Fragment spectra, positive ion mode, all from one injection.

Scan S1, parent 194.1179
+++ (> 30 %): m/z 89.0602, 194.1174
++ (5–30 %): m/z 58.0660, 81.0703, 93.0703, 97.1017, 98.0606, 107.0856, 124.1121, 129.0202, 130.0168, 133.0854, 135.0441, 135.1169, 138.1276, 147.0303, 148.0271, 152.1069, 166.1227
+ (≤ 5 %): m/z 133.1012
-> Tentative composition C11H16NO2+. A better scan would help confirm this. Estimated probability 0.61. Retention time: 7.1 min.
Peaks:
m/z 194.1174 C11H16NO2+ precursor
m/z 166.1227 C10H16NO+ (loss of CO)
m/z 152.1069 C9H14NO+ (loss of C2H2O)
m/z 138.1276 C9H16N+ (loss of C2O2)
m/z 135.1169 C10H15+ (loss of CHNO2)
m/z 135.0441 C8H7O2+ (loss of C3H9N)
m/z 133.1012 C10H13+ (loss of CH3NO2)
m/z 124.1121 C8H14N+ (loss of C3H2O2)
m/z 107.0856 C8H11+ (loss of C3H5NO2)
m/z 98.0606 C5H8NO+ (loss of C6H8O)
m/z 97.1017 C7H13+ (loss of C4H3NO2)
m/z 93.0703 C7H9+
m/z 81.0703 C6H9+
m/z 58.0660 C3H8N+

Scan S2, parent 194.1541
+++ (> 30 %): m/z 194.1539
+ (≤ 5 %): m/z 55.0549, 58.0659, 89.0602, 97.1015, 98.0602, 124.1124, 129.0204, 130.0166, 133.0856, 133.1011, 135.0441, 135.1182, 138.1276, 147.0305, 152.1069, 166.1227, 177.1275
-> Tentative composition C12H20NO+. The call may need more than this one scan. Retention time: 7.1 min.

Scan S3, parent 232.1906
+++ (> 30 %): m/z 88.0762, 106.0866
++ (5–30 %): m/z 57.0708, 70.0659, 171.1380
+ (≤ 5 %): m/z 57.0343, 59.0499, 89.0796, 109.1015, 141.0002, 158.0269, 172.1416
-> Likely N,N-bis(2-hydroxyethyl)octanamide, CCCCCCCC(=O)N(CCO)CCO (C12H25NO3, [M+H]+). Likely class: Fatty Acyls. Estimated probability 0.76. Retention time: 7.1 min.
Chance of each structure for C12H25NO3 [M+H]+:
N,N-bis(2-hydroxyethyl)octanamide, CCCCCCCC(=O)N(CCO)CCO (0.76)
other (0.24)
Peaks:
m/z 171.1380 C10H19O2+ (loss of C2H7NO)
m/z 106.0866 C4H12NO2+ (*N(CCO)CCO)
m/z 88.0762 C4H10NO+
m/z 70.0659 C4H8N+
m/z 57.0708 C4H9+ (*CCCC)

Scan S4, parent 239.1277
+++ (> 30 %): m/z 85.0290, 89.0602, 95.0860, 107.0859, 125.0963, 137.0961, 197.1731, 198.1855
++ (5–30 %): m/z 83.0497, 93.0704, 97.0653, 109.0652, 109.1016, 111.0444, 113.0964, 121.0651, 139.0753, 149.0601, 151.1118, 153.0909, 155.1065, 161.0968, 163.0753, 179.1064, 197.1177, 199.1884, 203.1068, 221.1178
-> Ion C13H19O4+, likely [M+H]+ of C13H18O4; structure open. Estimated probability 0.98. Retention time: 7.1 min.
Peaks:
m/z 221.1178 C13H17O3+ (loss of H2O)
m/z 203.1068 C13H15O2+ (loss of 2 H2O)
m/z 197.1177 C11H17O3+ (loss of C2H2O)
m/z 179.1064 C11H15O2+ (loss of C2H4O2)
m/z 163.0753 C10H11O2+ (loss of C3H8O2)
m/z 161.0968 C11H13O+ (loss of C2H6O3)
m/z 155.1065 C9H15O2+ (loss of C4H4O2)
m/z 153.0909 C9H13O2+ (loss of C4H6O2)
m/z 151.1118 C10H15O+ (loss of C3H4O3)
m/z 149.0601 C9H9O2+ (loss of C4H10O2)
m/z 139.0753 C8H11O2+
m/z 137.0961 C9H13O+
m/z 125.0963 C8H13O+
m/z 121.0651 C8H9O+
m/z 113.0964 C7H13O+
m/z 111.0444 C6H7O2+
m/z 109.1016 C8H13+
m/z 109.0652 C7H9O+
m/z 107.0859 C8H11+
m/z 97.0653 C6H9O+
m/z 95.0860 C7H11+
m/z 93.0704 C7H9+
m/z 89.0602 C4H9O2+
m/z 85.0290 C4H5O2+
m/z 83.0497 C5H7O+

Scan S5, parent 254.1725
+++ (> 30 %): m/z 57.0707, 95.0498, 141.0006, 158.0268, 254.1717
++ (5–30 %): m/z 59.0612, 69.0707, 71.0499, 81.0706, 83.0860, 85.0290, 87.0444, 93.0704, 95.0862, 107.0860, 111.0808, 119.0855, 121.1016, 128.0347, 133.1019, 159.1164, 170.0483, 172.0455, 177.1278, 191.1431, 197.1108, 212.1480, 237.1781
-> Composition C12H25NNaO3+; not identified further. Another ion of the same compound would help confirm this. Much of the strong signal is not assigned to this ion. Retention time: 7.2 min.

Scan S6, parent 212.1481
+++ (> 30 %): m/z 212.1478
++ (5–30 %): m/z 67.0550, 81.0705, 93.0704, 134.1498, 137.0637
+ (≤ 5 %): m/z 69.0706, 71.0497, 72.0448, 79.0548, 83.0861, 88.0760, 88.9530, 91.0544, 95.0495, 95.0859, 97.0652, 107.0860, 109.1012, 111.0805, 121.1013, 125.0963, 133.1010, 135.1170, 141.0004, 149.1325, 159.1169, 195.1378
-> Small ions: 149.1325 C11H17+, 135.1170 C10H15+, 121.1013 C9H13+, 109.1012 C8H13+, 95.0859 C7H11+. No formula scored well. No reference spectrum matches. Retention time: 7.2 min.

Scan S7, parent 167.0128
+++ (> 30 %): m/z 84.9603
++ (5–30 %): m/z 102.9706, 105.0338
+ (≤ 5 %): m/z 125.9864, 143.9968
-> Likely inorganic or metal-containing ion. Estimated probability 0.80. Retention time: 7.2 min.

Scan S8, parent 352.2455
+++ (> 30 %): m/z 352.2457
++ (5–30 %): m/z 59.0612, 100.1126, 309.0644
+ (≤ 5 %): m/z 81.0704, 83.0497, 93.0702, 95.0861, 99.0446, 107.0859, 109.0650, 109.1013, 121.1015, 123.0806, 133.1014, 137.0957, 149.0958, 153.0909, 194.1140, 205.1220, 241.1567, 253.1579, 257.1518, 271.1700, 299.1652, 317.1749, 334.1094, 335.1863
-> Small ions: 149.0958 C10H13O+, 137.0957 C9H13O+, 133.1014 C10H13+, 123.0806 C8H11O+, 121.1015 C9H13+, 109.1013 C8H13+, 109.0650 C7H9O+, 107.0859 C8H11+, 93.0702 C7H9+. No formula scored well. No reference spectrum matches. Retention time: 7.2 min.

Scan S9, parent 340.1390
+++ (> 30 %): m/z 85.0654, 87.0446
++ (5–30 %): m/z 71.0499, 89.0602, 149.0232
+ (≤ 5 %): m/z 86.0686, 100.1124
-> Ion C16H22NO7+, likely [M+NH4]+ of C16H18O7; structure open. Estimated probability 0.87. Retention time: 7.3 min.
Peaks:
m/z 149.0232 C8H5O3+
m/z 89.0602 C4H9O2+
m/z 87.0446 C4H7O2+
m/z 85.0654 C5H9O+
m/z 71.0499 C4H7O+

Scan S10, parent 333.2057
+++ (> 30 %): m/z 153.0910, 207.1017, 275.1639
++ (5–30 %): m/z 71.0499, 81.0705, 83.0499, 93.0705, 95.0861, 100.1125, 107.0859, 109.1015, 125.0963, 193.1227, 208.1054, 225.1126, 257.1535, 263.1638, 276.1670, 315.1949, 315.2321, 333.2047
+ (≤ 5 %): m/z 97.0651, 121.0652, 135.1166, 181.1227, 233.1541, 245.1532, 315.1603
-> Tentatively Cannabichromanon, CCCCCc1cc(O)c2c(c1)OC(C)(C)C(CCC(C)=O)C2=O or a related isomer (C20H28O4, [M+H]+). Likely class: Benzopyrans. Estimated probability 0.52. Retention time: 7.3 min.
Chance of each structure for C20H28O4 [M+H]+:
Cannabichromanon, CCCCCc1cc(O)c2c(c1)OC(C)(C)C(CCC(C)=O)C2=O (0.47)
other (0.53)
Peaks:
m/z 333.2047 C20H29O4+ precursor
m/z 315.1949 C20H27O3+ (loss of H2O)
m/z 275.1639 C17H23O3+ (loss of C3H6O)
m/z 263.1638 C16H23O3+ (loss of C4H6O)
m/z 257.1535 C17H21O2+ (loss of C3H8O2)
m/z 245.1532 C16H21O2+ (loss of C4H8O2)
m/z 233.1541 C15H21O2+
m/z 225.1126 C12H17O4+
m/z 207.1017 C12H15O3+
m/z 193.1227 C12H17O2+
m/z 181.1227 C11H17O2+
m/z 153.0910 C9H13O2+
m/z 135.1166 C10H15+
m/z 125.0963 C8H13O+
m/z 121.0652 C8H9O+
m/z 109.1015 C8H13+
m/z 107.0859 C8H11+
m/z 97.0651 C6H9O+
m/z 95.0861 C7H11+
m/z 93.0705 C7H9+
m/z 83.0499 C5H7O+
m/z 81.0705 C6H9+
m/z 71.0499 C4H7O+

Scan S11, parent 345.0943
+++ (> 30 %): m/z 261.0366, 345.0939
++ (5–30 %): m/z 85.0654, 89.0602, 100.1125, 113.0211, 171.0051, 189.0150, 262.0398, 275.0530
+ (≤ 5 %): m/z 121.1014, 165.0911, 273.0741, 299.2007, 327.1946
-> Ion C16H18NaO7+, likely [M+Na]+ of C16H18O7; structure open. Estimated probability 0.79. Retention time: 7.3 min.
Peaks:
m/z 345.0939 C16H18NaO7+ precursor
m/z 275.0530 C12H12NaO6+ (loss of C4H6O)
m/z 261.0366 C11H10NaO6+ (loss of C5H8O)
m/z 189.0150 C8H6NaO4+
m/z 165.0911 C10H13O2+
m/z 113.0211 C3H6NaO3+
m/z 89.0602 C4H9O2+
m/z 85.0654 C5H9O+

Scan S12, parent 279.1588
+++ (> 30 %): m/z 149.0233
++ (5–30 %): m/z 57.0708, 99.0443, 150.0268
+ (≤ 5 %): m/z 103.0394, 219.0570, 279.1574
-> Ion C16H23O4+, likely [M+H]+ of C16H22O4; structure open. Likely class: Benzene and substituted derivatives. Estimated probability 0.96. Retention time: 7.3 min.
Chance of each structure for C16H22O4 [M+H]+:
Dibutyl phthalate, CCCCOC(=O)c1ccccc1C(=O)OCCCC (0.30)
Diisobutyl phthalate, CC(C)COC(=O)c1ccccc1C(=O)OCC(C)C (0.08)
other (0.62)
Peaks:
m/z 279.1574 C16H23O4+ precursor
m/z 149.0233 C8H5O3+
m/z 99.0443 C5H7O2+
m/z 57.0708 C4H9+

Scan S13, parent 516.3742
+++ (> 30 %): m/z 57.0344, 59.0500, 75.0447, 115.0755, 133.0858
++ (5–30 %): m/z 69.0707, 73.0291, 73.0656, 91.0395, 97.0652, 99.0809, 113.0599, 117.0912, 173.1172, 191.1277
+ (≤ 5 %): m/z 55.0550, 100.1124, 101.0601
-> Ion C24H54NO10+, likely [M+NH4]+ of C24H50O10; structure open. Estimated probability 0.86. Retention time: 7.3 min.
Peaks:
m/z 191.1277 C9H19O4+
m/z 173.1172 C9H17O3+
m/z 133.0858 C6H13O3+
m/z 117.0912 C6H13O2+
m/z 115.0755 C6H11O2+
m/z 113.0599 C6H9O2+
m/z 99.0809 C6H11O+
m/z 97.0652 C6H9O+
m/z 91.0395 C3H7O3+
m/z 75.0447 C3H7O2+
m/z 73.0656 C4H9O+
m/z 73.0291 C3H5O2+
m/z 69.0707 C5H9+
m/z 59.0500 C3H7O+
m/z 57.0344 C3H5O+

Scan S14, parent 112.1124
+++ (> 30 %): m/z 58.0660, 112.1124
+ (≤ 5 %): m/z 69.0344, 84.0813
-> Tentative composition C7H14N+. The call may need more than this one scan. Estimated probability 0.61. Retention time: 7.4 min.
Chance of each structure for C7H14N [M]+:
1,1-dimethyl-3,6-dihydro-2H-pyridin-1-ium, C[N+]1(C)CC=CCC1 (0.22)
other (0.78)
Peaks:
m/z 112.1124 C7H14N+ precursor
m/z 58.0660 C3H8N+ (loss of C4H6)

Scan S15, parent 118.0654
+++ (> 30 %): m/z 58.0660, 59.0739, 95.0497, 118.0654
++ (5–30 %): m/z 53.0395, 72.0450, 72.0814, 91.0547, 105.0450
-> Tentative composition C8H8N+. The call may need more than this one scan. Retention time: 7.4 min.

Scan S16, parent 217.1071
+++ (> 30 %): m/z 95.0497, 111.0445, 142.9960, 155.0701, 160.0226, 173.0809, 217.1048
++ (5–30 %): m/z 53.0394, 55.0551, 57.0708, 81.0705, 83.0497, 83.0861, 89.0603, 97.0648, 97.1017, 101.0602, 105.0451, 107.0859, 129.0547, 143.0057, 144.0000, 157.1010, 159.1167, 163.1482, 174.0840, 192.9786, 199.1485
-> Mass differences fit C6H10O5 to 55.0551. Small ions: 173.0809 C8H13O4+, 155.0701 C8H11O3+, 129.0547 C6H9O3+, 111.0445 C6H7O2+, 107.0859 C8H11+, 105.0451 C6H5N2+, 97.0648 C6H9O+. No formula scored well. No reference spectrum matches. Retention time: 7.5 min.

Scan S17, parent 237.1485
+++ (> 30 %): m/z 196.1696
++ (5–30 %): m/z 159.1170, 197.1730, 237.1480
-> Tentative composition C14H21O3+. The call may need more than this one scan. Much of the strong signal is not assigned to this ion. Retention time: 7.5 min.

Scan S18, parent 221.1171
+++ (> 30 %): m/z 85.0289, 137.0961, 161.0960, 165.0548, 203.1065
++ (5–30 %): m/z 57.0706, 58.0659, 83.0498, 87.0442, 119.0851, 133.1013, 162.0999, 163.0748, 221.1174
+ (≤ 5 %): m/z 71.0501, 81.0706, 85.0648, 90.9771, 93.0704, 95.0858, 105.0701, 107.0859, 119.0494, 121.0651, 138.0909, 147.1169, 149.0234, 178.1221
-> Ion C13H17O3+, likely [M+H]+ of C13H16O3; structure open. Estimated probability 0.84. Retention time: 7.5 min.
Peaks:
m/z 221.1174 C13H17O3+ precursor
m/z 203.1065 C13H15O2+ (loss of H2O)
m/z 165.0548 C9H9O3+ (loss of C4H8)
m/z 163.0748 C10H11O2+ (loss of C3H6O)
m/z 161.0960 C11H13O+ (loss of C2H4O2)
m/z 137.0961 C9H13O+ (loss of C4H4O2)
m/z 133.1013 C10H13+ (loss of C3H4O3)
m/z 121.0651 C8H9O+
m/z 119.0851 C9H11+
m/z 119.0494 C8H7O+
m/z 95.0858 C7H11+
m/z 93.0704 C7H9+
m/z 87.0442 C4H7O2+
m/z 85.0289 C4H5O2+
m/z 83.0498 C5H7O+
m/z 81.0706 C6H9+
m/z 57.0706 C4H9+

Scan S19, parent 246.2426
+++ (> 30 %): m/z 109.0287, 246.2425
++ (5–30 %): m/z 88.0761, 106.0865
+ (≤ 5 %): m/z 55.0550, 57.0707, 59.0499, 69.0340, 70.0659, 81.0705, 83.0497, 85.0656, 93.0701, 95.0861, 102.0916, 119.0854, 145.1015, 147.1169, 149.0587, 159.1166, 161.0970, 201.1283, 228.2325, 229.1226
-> Ion C14H32NO2+, likely [M+NH4]+ of C14H28O2; structure open. Retention time: 7.6 min.

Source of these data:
Source given for the study: Water
Preparation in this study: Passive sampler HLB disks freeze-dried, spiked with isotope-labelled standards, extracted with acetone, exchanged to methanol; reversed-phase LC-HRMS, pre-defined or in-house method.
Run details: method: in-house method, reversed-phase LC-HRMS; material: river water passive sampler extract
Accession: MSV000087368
